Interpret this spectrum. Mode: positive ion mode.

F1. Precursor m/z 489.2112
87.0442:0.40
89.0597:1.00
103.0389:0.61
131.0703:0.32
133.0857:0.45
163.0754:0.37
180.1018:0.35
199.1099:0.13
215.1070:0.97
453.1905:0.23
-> Precursor loses 2 H2O to 453.1905. Fragment formulas: 215.1070 C14H15O2+, 103.0389 C4H7O3+, 89.0597 C4H9O2+, 87.0442 C4H7O2+. Ion formula probably C26H33O9+. Retention 198 s.

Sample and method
Organism or sample type: Homo sapiens
Instrument: Q Exactive
Study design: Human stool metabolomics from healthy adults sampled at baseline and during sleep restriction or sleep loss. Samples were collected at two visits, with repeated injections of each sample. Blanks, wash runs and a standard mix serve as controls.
Time: visit 1
Method: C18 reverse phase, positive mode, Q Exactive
Material: stool
Extract: ethanol-water (9:1)
Treatment: baseline (normal sleep)
Study: ONR Primary - Stool
Keywords: metabolomics, GNPS, Humans, Sleep
Accession: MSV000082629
